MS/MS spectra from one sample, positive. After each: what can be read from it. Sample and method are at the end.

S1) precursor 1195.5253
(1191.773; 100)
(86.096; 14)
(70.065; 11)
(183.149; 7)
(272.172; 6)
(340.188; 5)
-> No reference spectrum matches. Formula: undetermined. Low-mass fragments fit 86.096 C5H12N+, 70.065 C4H8N+. Retention 10.0 min.

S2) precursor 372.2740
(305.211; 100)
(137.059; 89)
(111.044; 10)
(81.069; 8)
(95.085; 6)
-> Ion formula C20H38NO5+; adduct and structure open. This scan alone may not settle the call. Retention 13.2 min.

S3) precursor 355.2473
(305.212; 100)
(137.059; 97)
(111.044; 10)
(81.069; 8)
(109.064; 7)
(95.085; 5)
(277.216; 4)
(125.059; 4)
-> Tentative composition C20H35O5+. This ion alone may not settle the call. (p = 0.74). Retention 13.2 min.
Peak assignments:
81.069 C6H9+
95.085 C7H11+
109.064 C7H9O+
111.044 C6H7O2+
125.059 C7H9O2+
137.059 C8H9O2+
277.216 C18H29O2+

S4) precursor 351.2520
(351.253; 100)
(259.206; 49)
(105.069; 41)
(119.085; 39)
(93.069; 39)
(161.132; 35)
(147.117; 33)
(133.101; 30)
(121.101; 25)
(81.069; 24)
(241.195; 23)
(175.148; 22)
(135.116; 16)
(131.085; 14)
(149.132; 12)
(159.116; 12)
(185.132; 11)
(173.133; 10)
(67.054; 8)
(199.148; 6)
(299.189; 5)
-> Likely formula C21H34O4 ([M+H]+, ion C21H35O4+). (p = 0.84). Retention 11.1 min.
Peak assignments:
67.054 C5H7+
81.069 C6H9+
93.069 C7H9+
105.069 C8H9+
119.085 C9H11+
121.101 C9H13+
131.085 C10H11+
133.101 C10H13+
135.116 C10H15+
147.117 C11H15+
149.132 C11H17+
159.116 C12H15+
161.132 C12H17+
175.148 C13H19+
185.132 C14H17+
241.195 C18H25+
259.206 C18H27O+
351.253 C21H35O4+ (precursor)

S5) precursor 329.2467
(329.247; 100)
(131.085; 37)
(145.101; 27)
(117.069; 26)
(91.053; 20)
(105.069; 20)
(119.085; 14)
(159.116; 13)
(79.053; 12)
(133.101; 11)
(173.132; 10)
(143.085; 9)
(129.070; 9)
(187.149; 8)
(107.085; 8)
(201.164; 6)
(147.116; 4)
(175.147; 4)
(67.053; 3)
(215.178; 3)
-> Probably FA 22:5;O, C22H34O3, as [M+H-H2O]+. (p = 0.80). Retention 12.8 min.
Peak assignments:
67.053 C5H7+
79.053 C6H7+
91.053 C7H7+
105.069 C8H9+
107.085 C8H11+
117.069 C9H9+
119.085 C9H11+
129.070 C10H9+
131.085 C10H11+
133.101 C10H13+
143.085 C11H11+
145.101 C11H13+
147.116 C11H15+
159.116 C12H15+
173.132 C13H17+
175.147 C13H19+
215.178 C16H23+
329.247 C22H33O2+ (precursor)

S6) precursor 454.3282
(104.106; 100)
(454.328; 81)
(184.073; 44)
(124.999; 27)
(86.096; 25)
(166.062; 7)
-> Probably LPC O-14:0, C22H48NO6P, as [M+H]+. (p = 0.80). Retention 11.8 min.
Peak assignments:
86.096 C5H12N+
104.106 C5H14NO+
124.999 C2H6O4P+
166.062 C5H13NO3P+
184.073 C5H15NO4P+
454.328 C22H49NO6P+ (precursor)

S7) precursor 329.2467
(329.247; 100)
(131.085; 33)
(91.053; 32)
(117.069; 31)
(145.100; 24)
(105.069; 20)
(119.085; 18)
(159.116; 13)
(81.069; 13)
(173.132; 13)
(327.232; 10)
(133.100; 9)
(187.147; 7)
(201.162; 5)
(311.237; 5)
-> Probably FA 22:5;O, C22H34O3, as [M+H-H2O]+. (p = 0.77). Retention 13.5 min.
Peak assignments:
81.069 C6H9+
91.053 C7H7+
105.069 C8H9+
117.069 C9H9+
119.085 C9H11+
131.085 C10H11+
133.100 C10H13+
145.100 C11H13+
159.116 C12H15+
173.132 C13H17+
187.147 C14H19+
201.162 C15H21+
329.247 C22H33O2+ (precursor)

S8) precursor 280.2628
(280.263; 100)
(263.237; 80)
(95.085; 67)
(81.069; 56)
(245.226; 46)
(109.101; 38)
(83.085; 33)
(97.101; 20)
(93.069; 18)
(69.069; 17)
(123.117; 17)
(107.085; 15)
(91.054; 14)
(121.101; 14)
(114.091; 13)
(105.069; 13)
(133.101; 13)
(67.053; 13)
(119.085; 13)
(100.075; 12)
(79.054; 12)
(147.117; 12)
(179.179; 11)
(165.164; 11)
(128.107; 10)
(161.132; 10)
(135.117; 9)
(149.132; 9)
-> Ion formula C18H34NO+; adduct and structure open. Class: Fatty Acyls. (p = 1.00). Retention 14.8 min.
Peak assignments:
67.053 C5H7+
69.069 C5H9+
79.054 C6H7+
81.069 C6H9+
83.085 C6H11+
91.054 C7H7+
93.069 C7H9+
95.085 C7H11+
97.101 C7H13+
100.075 C5H10NO+
105.069 C8H9+
107.085 C8H11+
109.101 C8H13+
114.091 C6H12NO+
119.085 C9H11+
121.101 C9H13+
123.117 C9H15+
128.107 C7H14NO+
133.101 C10H13+
135.117 C10H15+
147.117 C11H15+
149.132 C11H17+
165.164 C12H21+
179.179 C13H23+
245.226 C18H29+
280.263 C18H34NO+ (precursor)

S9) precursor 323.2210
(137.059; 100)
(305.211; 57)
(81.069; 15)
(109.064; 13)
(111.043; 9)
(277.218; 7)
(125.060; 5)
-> Likely formula C19H30O4 ([M+H]+, ion C19H31O4+). (p = 0.72). Retention 11.6 min.
Peak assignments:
81.069 C6H9+
109.064 C7H9O+
111.043 C6H7O2+
125.060 C7H9O2+
137.059 C8H9O2+

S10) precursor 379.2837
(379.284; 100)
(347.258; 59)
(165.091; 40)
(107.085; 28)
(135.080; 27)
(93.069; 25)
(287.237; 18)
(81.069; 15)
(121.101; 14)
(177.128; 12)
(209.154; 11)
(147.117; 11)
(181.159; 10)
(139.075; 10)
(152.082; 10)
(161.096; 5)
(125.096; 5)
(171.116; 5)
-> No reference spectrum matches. Formula: undetermined. Losses from the precursor: CH4O to 347.258. Low-mass fragments fit 171.116 C13H15+, 139.075 C8H11O2+, 135.080 C9H11O+, 121.101 C9H13+, 107.085 C8H11+, 93.069 C7H9+, 81.069 C6H9+. Retention 15.0 min.

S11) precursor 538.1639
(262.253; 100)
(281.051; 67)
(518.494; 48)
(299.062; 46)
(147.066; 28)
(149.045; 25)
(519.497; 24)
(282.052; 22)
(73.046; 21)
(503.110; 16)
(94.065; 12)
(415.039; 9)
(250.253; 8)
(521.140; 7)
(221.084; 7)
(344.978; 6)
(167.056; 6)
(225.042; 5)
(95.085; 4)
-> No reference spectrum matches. Formula: undetermined. Low-mass fragments fit 167.056 C6H7N4O2+, 147.066 C7H7N4+, 94.065 C6H8N+. Retention 21.6 min.

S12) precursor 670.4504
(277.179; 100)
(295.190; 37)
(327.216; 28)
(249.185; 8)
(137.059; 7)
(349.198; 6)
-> Likely formula C18H30O5 ([2M+NH4]+, ion C36H64NO10+). This ion alone may not settle the call. (p = 0.90). Retention 11.8 min.
Peak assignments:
137.059 C8H9O2+
249.185 C16H25O2+
277.179 C17H25O3+
295.190 C17H27O4+
327.216 C18H31O5+

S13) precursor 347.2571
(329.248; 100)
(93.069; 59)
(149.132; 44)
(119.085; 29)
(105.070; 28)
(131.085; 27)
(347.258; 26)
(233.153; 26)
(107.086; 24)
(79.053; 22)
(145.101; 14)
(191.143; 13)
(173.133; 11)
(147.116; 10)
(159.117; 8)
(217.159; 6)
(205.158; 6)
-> Ion formula C22H35O3+; adduct and structure open. (p = 0.99). Retention 11.8 min.
Peak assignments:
79.053 C6H7+
93.069 C7H9+
105.070 C8H9+
107.086 C8H11+
119.085 C9H11+
131.085 C10H11+
145.101 C11H13+
147.116 C11H15+
149.132 C11H17+
159.117 C12H15+
173.133 C13H17+
191.143 C13H19O+
205.158 C14H21O+
217.159 C15H21O+
233.153 C15H21O2+
347.258 C22H35O3+ (precursor)

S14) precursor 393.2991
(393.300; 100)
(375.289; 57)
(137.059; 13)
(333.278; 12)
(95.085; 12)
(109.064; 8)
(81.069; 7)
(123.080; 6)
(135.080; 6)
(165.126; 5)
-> Ion formula C24H41O4+; adduct and structure open. (p = 0.99). Retention 16.6 min.
Peak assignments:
81.069 C6H9+
95.085 C7H11+
109.064 C7H9O+
123.080 C8H11O+
135.080 C9H11O+
137.059 C8H9O2+
165.126 C11H17O+
333.278 C22H37O2+
393.300 C24H41O4+ (precursor)

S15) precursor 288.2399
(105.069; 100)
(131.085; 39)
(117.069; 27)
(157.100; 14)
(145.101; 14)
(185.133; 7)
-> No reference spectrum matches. Formula: undetermined. Retention 16.0 min.

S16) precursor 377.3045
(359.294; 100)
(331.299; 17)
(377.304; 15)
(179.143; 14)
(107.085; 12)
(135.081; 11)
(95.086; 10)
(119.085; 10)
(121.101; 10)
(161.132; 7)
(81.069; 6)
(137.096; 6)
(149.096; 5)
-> Ion formula C24H41O3+; adduct and structure open. Retention 13.4 min.

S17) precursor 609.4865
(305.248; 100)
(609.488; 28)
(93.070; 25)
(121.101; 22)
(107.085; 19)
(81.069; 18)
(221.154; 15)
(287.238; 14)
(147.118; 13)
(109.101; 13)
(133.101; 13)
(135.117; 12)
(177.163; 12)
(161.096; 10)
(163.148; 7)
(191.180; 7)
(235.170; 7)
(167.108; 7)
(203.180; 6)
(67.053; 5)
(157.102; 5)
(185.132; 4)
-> Ion formula C40H65O4+; adduct and structure open. Retention 16.0 min.

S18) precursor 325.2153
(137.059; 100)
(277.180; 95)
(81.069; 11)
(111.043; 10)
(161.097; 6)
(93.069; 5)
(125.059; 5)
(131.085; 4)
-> Tentative composition C22H29O2+. (p = 0.77). Retention 11.8 min.
Peak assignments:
81.069 C6H9+
93.069 C7H9+
111.043 C6H7O2+
125.059 C7H9O2+
131.085 C10H11+
137.059 C8H9O2+

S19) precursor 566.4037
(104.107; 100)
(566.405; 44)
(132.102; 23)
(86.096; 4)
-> Tentative composition C32H56NO7+. (p = 0.52). Retention 13.8 min.
Peak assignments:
86.096 C5H12N+
104.107 C5H14NO+
132.102 C6H14NO2+
566.405 C32H56NO7+ (precursor)

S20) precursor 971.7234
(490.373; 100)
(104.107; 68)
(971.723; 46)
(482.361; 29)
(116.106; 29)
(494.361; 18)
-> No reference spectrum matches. Formula: undetermined. Low-mass fragments fit 116.106 C6H14NO+, 104.107 C5H14NO+. Commonly read as 104.107 (choline), though other structures fit. Retention 13.1 min.

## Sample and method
Organism: Montastraea cavernosa
Mass spectrometer: impact II
Preparation in this study: Syringe samples from corals extracted with solvent; LC-MS/MS on a Bruker impact II QTOF.
Material: coral syringe sample
Treatment: control paste
Study: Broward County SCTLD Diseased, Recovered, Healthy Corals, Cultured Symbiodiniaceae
Tags: Stony Coral Tissue Loss Disease, Montastraea cavernosa, Cultured Symbiodiniaceae, Field Corals, Corals, Broward County
Accession: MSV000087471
